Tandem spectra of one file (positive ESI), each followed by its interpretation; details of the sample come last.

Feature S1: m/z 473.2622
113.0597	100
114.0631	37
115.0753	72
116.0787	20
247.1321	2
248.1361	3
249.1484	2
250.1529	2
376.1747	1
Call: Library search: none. Formula: undetermined. Fragments with one fitting formula: 115.0753 C6H11O2+, 113.0597 C6H9O2+. Retention 367 s.

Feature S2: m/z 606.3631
145.0648	9	C10H9O+
164.0706	100	C9H10NO2+
173.0960	21	C12H13O+
190.0861	9	C11H12NO2+
192.1018	88	C11H14NO2+
208.0967	9	C11H14NO3+
236.1282	12	C13H18NO3+
324.1594	11	C20H22NO3+
340.1546	13
342.1701	29	C20H24NO4+
370.2012	25	C22H28NO4+
474.2273	14
542.2532	12
560.2639	12
Call: Composition C33H52NO9+; not identified further. A better scan would help confirm this. Estimated probability 0.92. Retention 342 s.

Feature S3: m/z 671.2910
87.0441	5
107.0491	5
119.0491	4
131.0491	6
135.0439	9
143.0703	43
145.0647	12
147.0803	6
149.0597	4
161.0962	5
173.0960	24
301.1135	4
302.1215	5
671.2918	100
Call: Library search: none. Tentative formulas, best first: C32H47O15+ 0.81. The first would be C32H46O15 as [M+H]+. Under C32H47O15+: fragments: 301.1135 C10H21O10+, 173.0960 C12H13O+, 161.0962 C11H13O+, 149.0597 C9H9O2+, 147.0803 C10H11O+, 145.0647 C10H9O+, 143.0703 C7H11O3+, 135.0439 C8H7O2+, 131.0491 C9H7O+, 119.0491 C8H7O+, 107.0491 C7H7O+, 87.0441 C4H7O2+. Retention 315 s.

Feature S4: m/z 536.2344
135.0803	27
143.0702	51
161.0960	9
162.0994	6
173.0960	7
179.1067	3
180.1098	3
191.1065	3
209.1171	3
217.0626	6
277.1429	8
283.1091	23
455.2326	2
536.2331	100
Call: [M+Na]+ of C29H36O8; a weak lead is C=C(C)C(=O)OCC(O)COc1ccc(C(C)(C)c2ccc(OCC(O)COC(=O)C(=C)C)cc2)cc1 or something close to it. The selected precursor is its M+1 isotope peak. Estimated probability 0.53. Retention 312 s.

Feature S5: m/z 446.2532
113.0596	100	C6H9O2+
121.0647	4
131.0702	4
135.0803	11	C9H11O+
161.0960	6	C11H13O+
179.1065	24	C11H15O2+
189.0909	7	C12H13O2+
205.1220	2
229.1222	6	C15H17O2+
251.1275	4
291.1586	4
295.1534	42	C16H23O5+
367.1902	2
429.2269	21	C25H33O6+
Call: [M+NH4]+ of C25H32O6; a weak lead is C=C(C)C(=O)OCCOCCOc1ccc(C(C)(C)c2ccc(OCCO)cc2)cc1 or something close to it. Estimated probability 0.52. Retention 317 s.
Structure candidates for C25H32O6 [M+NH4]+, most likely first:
  C=C(C)C(=O)OCCOCCOc1ccc(C(C)(C)c2ccc(OCCO)cc2)cc1: 0.36
  not listed: 0.64

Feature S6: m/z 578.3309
89.0420	17
113.0596	26	C6H9O2+
135.0804	52	C9H11O+
141.0909	27	C8H13O2+
143.0702	65	C7H11O3+
161.0961	100	C11H13O+
169.0858	14	C9H13O3+
173.0960	26	C12H13O+
179.1066	63	C11H15O2+
199.0963	46	C10H15O4+
201.1120	34	C10H17O4+
205.1223	64	C13H17O2+
223.1328	15	C13H19O3+
497.2534	19	C29H37O7+
Call: C31H48NO9+; most likely C31H44O9 as [M+NH4]+. No structure assigned. A better scan would help confirm this. Estimated probability 0.80. Retention 311 s.

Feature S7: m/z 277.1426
79.0543	5	C6H7+
87.0441	13	C4H7O2+
93.0699	4
107.0491	6	C7H7O+
117.0698	3
131.0490	6	C9H7O+
135.0440	24	C8H7O2+
135.1166	4
143.0702	100	C7H11O3+
145.0647	7	C10H9O+
145.1011	4
147.0805	4
173.0960	43	C12H13O+
203.1066	5	C13H15O2+
Call: Tentative composition C16H21O4+. Estimated probability 0.53. Retention 314 s.
Structure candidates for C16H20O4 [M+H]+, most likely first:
  C=C(C)C(=O)OCC(O)COc1ccc2c(c1)C2CC: 0.08
  C=CCc1ccccc1OCC(O)COC(=O)C(=C)C (in silico): 0.04
  not listed: 0.88

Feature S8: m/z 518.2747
101.0598	11	C5H9O2+
113.0597	100	C6H9O2+
113.0964	18	C7H13O+
115.0753	19	C6H11O2+
119.0854	13	C9H11+
131.0704	34	C6H11O3+
135.0804	59	C9H11O+
141.0910	10	C8H13O2+
143.0704	48	C7H11O3+
161.0809	11	C7H13O4+
173.0958	32	C12H13O+
179.1067	23	C11H15O2+
209.1172	21	C12H17O3+
263.1284	26	C15H19O4+
Call: Tentative composition C28H40NO8+. Estimated probability 0.51. Retention 294 s.

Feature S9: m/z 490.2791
99.0440	14	C5H7O2+
113.0596	41	C6H9O2+
114.0630	7
123.1167	26	C9H15+
135.0803	5	C9H11O+
151.1117	26	C10H15O+
164.0705	14	C9H10NO2+
189.0909	7	C12H13O2+
192.1018	100	C11H14NO2+
221.1537	10	C14H21O2+
267.1587	7	C15H23O4+
444.2378	7	C25H34NO6+
473.2531	8	C27H37O7+
490.2798	65	C27H40NO7+ precursor
Call: Tentative composition C27H40NO7+. Estimated probability 0.79. Retention 316 s.

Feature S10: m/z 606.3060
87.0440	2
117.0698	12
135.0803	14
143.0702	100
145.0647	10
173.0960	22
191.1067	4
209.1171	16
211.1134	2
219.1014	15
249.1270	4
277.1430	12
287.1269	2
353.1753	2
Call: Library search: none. Tentative formulas, best first: C35H44NO8+ 0.52. Under C35H44NO8+: main product ions: 277.1430 C16H21O4+, 219.1014 C13H15O3+, 209.1171 C12H17O3+, 173.0960 C12H13O+, 145.0647 C10H9O+, 143.0702 C7H11O3+, 135.0803 C9H11O+, 117.0698 C9H9+. Retention 335 s.

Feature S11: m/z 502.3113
107.0491	3
113.0597	100	C6H9O2+
127.0753	80	C7H11O2+
133.0645	3
135.0804	5	C9H11O+
143.0703	14	C7H11O3+
145.0648	4
173.0960	3
175.0755	2
185.0961	2
191.1066	2
255.1703	7	C13H23N2O3+
385.2351	2
399.2466	2
Call: [M+NH4]+ of C24H40N2O8; a weak lead is C=C(C)C(=O)OCCOC(=O)NCC(C)CC(C)(C)CCNC(=O)OCCOC(=O)C1CC1C or something close to it. Estimated probability 0.50. Retention 295 s.

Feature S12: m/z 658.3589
101.0598	11	C5H9O2+
113.0597	100	C6H9O2+
145.0859	16	C7H13O3+
161.0959	1
179.1069	1
187.1115	1
247.1329	2
273.1478	1
279.1579	1
345.1697	3
423.2180	1
Call: Tentative composition C36H52NO10+. Estimated probability 0.51. Retention 378 s.

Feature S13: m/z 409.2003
87.0440	5	C4H7O2+
119.0863	2
131.0854	2
132.0890	2
135.0806	7	C9H11O+
143.0703	100	C7H11O3+
145.0644	5	C10H9O+
145.1014	2
173.0961	96	C12H13O+
191.1067	27	C12H15O2+
277.1425	2
305.1525	5	C21H21O2+
381.1601	2
409.2033	2	C25H29O5+ precursor
Call: Tentative composition C25H29O5+. Estimated probability 0.80. Retention 291 s.
Structure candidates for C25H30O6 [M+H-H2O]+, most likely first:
  C=C(C)C(=O)OCC(O)COc1ccc(C(C)(C)c2ccc(OCC3CO3)cc2)cc1: 0.10
  not listed: 0.90

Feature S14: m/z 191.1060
91.0542	4	C7H7+
105.9629	23
121.1011	2	C9H13+
131.0492	2	C9H7O+
135.0802	9	C9H11O+
145.0645	6	C10H9O+
145.1014	2	C11H13+
147.0804	11	C10H11O+
149.0966	2	C10H13O+
149.9528	7
165.0912	5	C10H13O2+
167.9634	6
173.0967	7	C12H13O+
191.1066	100	C12H15O2+ precursor
Call: Composition C12H15O2+; not identified further. Estimated probability 0.98. Retention 306 s.

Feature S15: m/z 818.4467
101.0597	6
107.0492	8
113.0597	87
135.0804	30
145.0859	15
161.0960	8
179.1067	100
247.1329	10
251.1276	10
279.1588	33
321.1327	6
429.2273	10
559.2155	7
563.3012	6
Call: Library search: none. Formula: undetermined. Fragments with one fitting formula: 145.0859 C7H13O3+, 135.0804 C9H11O+, 113.0597 C6H9O2+, 107.0492 C7H7O+, 101.0597 C5H9O2+. Retention 379 s.

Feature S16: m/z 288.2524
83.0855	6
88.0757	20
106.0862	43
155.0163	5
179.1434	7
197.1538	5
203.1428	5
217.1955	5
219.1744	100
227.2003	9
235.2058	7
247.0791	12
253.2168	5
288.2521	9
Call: Tentative composition C16H34NO3+. Much of the strong signal is not assigned to this ion. Retention 270 s.

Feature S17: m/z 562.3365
89.0598	18
99.0804	8	C6H11O+
101.0596	18	C5H9O2+
113.0596	50	C6H9O2+
127.0752	16	C7H11O2+
133.0857	11
135.0803	9	C9H11O+
145.0857	26	C7H13O3+
171.1020	18	C9H15O3+
172.1053	9
247.1331	16	C15H19O3+
279.1589	100	C16H23O4+
280.1619	9
562.3358	16	C31H48NO8+ precursor
Call: Tentative composition C31H48NO8+. Estimated probability 0.67. Retention 344 s.

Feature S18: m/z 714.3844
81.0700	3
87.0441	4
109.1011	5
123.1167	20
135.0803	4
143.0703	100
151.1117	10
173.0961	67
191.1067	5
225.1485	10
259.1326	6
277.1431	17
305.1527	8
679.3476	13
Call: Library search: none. Tentative formulas, best first: C39H56NO11+ 0.53. Under C39H56NO11+: assigned ions: 679.3476 C39H51O10+, 305.1527 C21H21O2+, 277.1431 C16H21O4+, 259.1326 C16H19O3+, 225.1485 C13H21O3+, 191.1067 C12H15O2+, 173.0961 C12H13O+, 151.1117 C10H15O+, 143.0703 C7H11O3+, 123.1167 C9H15+, 109.1011 C8H13+. Losses from the precursor: H2O + NH3 to 679.3476. Retention 322 s.

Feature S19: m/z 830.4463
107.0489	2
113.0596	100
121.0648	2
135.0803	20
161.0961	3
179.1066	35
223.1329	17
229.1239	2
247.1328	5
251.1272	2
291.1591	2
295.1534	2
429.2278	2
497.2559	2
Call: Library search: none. Formula: undetermined. Fragments with one fitting formula: 135.0803 C9H11O+, 113.0596 C6H9O2+. Retention 385 s.

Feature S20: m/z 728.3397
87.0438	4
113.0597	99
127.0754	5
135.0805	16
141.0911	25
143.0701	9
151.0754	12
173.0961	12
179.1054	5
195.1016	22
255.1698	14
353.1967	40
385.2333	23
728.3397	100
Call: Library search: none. Formula: undetermined. Fragments with one fitting formula: 143.0701 C7H11O3+, 141.0911 C8H13O2+, 135.0805 C9H11O+, 113.0597 C6H9O2+. Retention 348 s.

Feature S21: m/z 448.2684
103.9480	1
113.0596	25	C6H9O2+
120.9330	2
133.0642	2
135.0804	34	C9H11O+
143.0701	2
163.1123	5	C11H15O+
179.1066	100	C11H15O2+
180.1094	2
223.1346	2
251.1277	3
279.1587	3
448.2646	2	C25H38NO6+ precursor
Call: Tentative composition C25H38NO6+. Estimated probability 0.68. Retention 287 s.

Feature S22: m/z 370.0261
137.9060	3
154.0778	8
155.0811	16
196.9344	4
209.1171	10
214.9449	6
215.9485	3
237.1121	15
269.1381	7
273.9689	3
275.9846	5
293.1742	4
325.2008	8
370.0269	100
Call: Likely inorganic or metal-containing ion. Estimated probability 0.80. Retention 294 s.

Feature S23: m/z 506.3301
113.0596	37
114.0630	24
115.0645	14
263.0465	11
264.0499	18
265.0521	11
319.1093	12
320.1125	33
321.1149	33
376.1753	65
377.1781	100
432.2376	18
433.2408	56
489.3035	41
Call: Tentative composition C29H47NO4P+. The selected precursor is its M+2 isotope peak. Retention 355 s.

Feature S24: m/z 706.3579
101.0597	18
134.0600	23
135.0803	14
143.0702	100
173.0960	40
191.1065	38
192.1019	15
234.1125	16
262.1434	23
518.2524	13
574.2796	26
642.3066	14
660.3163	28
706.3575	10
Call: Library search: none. Tentative formulas, best first: C40H52NO10+ 0.43. Losses from the precursor: C2H6O to 660.3163. Fragments with one fitting formula: 143.0702 C7H11O3+, 135.0803 C9H11O+, 101.0597 C5H9O2+. Retention 348 s.

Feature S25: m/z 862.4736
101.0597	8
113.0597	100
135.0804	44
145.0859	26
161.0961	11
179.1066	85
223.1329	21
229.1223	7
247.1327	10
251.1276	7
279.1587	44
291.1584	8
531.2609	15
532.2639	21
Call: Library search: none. Formula: undetermined. Fragments with one fitting formula: 145.0859 C7H13O3+, 135.0804 C9H11O+, 113.0597 C6H9O2+, 101.0597 C5H9O2+. Retention 376 s.

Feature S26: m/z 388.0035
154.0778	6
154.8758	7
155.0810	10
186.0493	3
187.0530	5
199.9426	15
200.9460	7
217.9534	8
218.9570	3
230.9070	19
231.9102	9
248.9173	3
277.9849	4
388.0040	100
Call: Likely inorganic or metal-containing ion. Estimated probability 0.80. Retention 296 s.

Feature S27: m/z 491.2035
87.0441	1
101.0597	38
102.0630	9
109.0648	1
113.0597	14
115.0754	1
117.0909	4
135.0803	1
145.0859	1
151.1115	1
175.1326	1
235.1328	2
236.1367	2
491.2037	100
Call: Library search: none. Formula: undetermined. Fragments with one fitting formula: 117.0909 C6H13O2+, 113.0597 C6H9O2+, 101.0597 C5H9O2+. Retention 342 s.

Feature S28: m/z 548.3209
101.0596	12	C5H9O2+
113.0596	52	C6H9O2+
119.0851	2
135.0803	11	C9H11O+
145.0858	25	C7H13O3+
161.0961	3
171.1381	4	C10H19O2+
172.1412	3
219.1382	3
229.1226	3
231.2115	3
247.1329	15	C15H19O3+
279.1586	100	C16H23O4+
548.3185	12	C30H46NO8+ precursor
Call: C30H46NO8+; most likely C30H42O8 as [M+NH4]+. No structure assigned. Estimated probability 0.89. Retention 344 s.

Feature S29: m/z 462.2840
113.0597	52	C6H9O2+
133.0648	99	C9H9O+
134.0681	27
135.0803	80	C9H11O+
136.0838	28
143.0703	33	C7H11O3+
145.0860	34	C7H13O3+
159.0807	22	C11H11O+
171.1380	88	C10H19O2+
172.1413	75
179.1066	100	C11H15O2+
180.1099	30
223.1331	29	C13H19O3+
224.1363	29
Call: Tentative composition C26H40NO6+. Estimated probability 0.63. Retention 285 s.

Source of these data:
Sample origin: Homo sapiens
Acquired on: Q Exactive
Study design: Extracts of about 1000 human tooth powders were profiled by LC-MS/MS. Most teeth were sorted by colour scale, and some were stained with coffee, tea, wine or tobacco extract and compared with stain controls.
Material: tooth powder
Method: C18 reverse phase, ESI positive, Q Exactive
Extract: methanol-water (1:1)
Clinical group: no disease reported
Data set: phase2 1000 teeth
